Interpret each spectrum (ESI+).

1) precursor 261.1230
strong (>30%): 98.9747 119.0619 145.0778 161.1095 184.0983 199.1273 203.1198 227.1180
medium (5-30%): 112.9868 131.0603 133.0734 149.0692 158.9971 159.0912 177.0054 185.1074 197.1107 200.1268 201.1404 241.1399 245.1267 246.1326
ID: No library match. Ranked ion formulas (unconfirmed): C14H17N2O3+ (58% of fragment height). Under C14H17N2O3+: main product ions: 203.1198 C12H15N2O+, 185.1074 C12H13N2+, 184.0983 C9H14NO3+, 159.0912 C10H11N2+, 149.0692 C8H9N2O+, 119.0619 C7H7N2+. RT 1.6 min.

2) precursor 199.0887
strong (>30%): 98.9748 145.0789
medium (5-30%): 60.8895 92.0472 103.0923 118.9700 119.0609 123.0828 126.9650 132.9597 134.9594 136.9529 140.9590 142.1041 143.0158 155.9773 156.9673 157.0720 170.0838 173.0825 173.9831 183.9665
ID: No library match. Formula: undetermined. RT 1.4 min.

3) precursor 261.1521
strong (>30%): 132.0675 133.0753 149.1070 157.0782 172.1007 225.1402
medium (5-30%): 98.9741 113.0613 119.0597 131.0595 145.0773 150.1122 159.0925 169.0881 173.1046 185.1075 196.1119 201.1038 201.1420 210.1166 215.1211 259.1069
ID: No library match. Formula: undetermined. By mass alone: 113.0613 C6H9O2+. RT 2.6 min.

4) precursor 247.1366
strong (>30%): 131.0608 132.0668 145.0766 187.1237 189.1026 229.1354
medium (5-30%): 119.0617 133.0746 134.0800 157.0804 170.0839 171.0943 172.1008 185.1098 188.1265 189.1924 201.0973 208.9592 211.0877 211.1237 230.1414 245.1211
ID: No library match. Formula: undetermined. Losses from the precursor: C2H6O to 201.0973. By mass alone: 134.0800 C5H12NO3+. RT 2.4 min.

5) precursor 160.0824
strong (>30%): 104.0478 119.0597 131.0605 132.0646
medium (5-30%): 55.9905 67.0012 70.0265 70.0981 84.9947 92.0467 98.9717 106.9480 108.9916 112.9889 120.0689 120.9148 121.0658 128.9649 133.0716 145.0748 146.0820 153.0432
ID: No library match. Formula: undetermined. Losses from the precursor: HCN to 133.0716. RT 1.2 min.

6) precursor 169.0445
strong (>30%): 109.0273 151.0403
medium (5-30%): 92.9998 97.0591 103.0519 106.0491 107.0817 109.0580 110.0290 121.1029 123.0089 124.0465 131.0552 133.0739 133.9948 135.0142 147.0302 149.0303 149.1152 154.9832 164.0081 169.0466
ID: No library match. Formula: undetermined. By mass alone: 106.0491 C3H8NO3+. RT 2.4 min.

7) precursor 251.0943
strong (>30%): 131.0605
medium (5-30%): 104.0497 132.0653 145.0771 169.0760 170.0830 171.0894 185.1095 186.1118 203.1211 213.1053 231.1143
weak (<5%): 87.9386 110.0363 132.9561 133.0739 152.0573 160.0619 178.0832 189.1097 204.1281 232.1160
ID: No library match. Ranked ion formulas (unconfirmed): C13H16ClN2O+ (50% of fragment height); C12H16N2O2P+ (53% of fragment height). RT 1.4 min.

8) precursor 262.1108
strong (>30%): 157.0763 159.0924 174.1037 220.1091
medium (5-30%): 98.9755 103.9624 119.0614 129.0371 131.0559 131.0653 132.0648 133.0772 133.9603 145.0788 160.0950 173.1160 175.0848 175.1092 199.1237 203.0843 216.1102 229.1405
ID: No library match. Formula: undetermined. RT 1.0 min.

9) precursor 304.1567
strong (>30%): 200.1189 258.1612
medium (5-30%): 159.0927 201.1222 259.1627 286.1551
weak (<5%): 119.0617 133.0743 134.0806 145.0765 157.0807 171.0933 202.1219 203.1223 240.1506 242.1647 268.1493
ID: Tentative composition C17H23ClN3+. RT 3.0 min.

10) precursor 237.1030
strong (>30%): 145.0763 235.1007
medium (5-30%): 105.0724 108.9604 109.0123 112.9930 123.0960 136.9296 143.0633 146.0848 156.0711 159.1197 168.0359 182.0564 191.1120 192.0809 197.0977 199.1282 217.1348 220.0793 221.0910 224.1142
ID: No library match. Formula: undetermined. Losses from the precursor: NH3 to 220.0793, CH3NO to 192.0809. RT 3.1 min.

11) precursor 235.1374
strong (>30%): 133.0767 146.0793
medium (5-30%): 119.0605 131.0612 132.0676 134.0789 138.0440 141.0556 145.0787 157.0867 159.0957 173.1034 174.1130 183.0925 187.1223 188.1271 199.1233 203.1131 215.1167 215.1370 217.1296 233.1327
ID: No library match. Formula: undetermined. Losses from the precursor: H2O to 217.1296. By mass alone: 146.0793 C6H12NO3+. RT 2.9 min.

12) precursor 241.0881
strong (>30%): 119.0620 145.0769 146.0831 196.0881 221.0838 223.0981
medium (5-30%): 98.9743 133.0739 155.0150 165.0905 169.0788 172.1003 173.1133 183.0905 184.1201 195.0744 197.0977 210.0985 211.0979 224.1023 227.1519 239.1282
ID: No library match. Formula: undetermined. Losses from the precursor: HF to 221.0838, CO2 to 197.0977. RT 3.1 min.

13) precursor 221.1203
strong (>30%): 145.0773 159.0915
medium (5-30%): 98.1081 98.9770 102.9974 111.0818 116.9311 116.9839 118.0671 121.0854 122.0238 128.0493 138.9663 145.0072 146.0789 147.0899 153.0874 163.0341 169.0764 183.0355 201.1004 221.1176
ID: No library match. Formula: undetermined. By mass alone: 121.0854 C5H13O3+. RT 2.3 min.

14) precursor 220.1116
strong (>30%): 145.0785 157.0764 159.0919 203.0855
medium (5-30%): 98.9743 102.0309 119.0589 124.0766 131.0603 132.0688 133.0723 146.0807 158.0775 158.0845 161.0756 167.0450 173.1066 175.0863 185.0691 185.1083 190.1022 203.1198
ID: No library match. Formula: undetermined. Losses from the precursor: NH3 to 203.0855, CH2O to 190.1022. RT 0.8 min.

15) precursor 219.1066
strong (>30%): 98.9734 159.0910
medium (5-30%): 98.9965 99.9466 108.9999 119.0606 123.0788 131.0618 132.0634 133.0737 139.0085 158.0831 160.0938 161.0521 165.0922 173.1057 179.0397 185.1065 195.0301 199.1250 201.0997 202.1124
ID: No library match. Formula: undetermined. RT 2.3 min.

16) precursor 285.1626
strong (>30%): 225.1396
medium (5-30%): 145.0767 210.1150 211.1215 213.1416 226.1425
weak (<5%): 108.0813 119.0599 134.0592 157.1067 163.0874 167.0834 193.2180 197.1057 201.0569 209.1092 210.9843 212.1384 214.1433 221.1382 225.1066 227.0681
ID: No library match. Ranked ion formulas (unconfirmed): C14H25N2O2S+ (55% of fragment height). RT 2.5 min.

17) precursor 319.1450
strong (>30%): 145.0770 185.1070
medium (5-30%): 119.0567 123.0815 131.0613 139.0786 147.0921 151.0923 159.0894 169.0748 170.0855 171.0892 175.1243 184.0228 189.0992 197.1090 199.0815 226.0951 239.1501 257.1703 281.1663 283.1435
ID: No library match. Formula: undetermined. RT 3.1 min.

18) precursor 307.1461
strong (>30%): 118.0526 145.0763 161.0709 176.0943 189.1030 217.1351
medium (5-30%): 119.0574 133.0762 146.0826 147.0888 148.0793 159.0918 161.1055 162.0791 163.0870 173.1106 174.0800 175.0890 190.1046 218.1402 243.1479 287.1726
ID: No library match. Ranked ion formulas (unconfirmed): C16H23N2O2S+ (87% of fragment height). RT 2.6 min.

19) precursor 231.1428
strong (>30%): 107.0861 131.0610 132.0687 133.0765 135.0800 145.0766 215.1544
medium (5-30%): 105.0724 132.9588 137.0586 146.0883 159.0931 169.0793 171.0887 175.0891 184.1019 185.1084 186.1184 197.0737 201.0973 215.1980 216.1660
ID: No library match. Formula: undetermined. RT 3.3 min.

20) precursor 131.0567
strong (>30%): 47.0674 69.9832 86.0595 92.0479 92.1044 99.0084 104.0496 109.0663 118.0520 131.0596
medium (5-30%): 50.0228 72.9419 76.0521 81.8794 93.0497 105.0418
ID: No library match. Formula: undetermined. By mass alone: 86.0595 C4H8NO+. RT 0.8 min.

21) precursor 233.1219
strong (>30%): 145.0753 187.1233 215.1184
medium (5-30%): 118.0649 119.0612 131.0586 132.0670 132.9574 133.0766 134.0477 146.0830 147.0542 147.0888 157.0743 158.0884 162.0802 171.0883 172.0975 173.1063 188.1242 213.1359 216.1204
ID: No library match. Formula: undetermined. RT 2.5 min.

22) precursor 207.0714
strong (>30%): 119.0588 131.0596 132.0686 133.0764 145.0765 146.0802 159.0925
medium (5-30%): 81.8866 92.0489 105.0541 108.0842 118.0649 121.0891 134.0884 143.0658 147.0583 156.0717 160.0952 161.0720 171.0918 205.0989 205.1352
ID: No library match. Formula: undetermined. By mass alone: 146.0802 C6H12NO3+, 105.0541 C4H9O3+. RT 0.7 min.

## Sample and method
Mass spectrometer: impact
Preparation in this study: Sea surface water extracted on C18 or carbon solid phase; aerosol collected as sea spray; injections of 5-20 uL; reversed-phase LC on Bruker maXis Impact QTOF.
Extract: aerosol headspace collection
Method: injection 10 uL
Material: sea spray aerosol
Study: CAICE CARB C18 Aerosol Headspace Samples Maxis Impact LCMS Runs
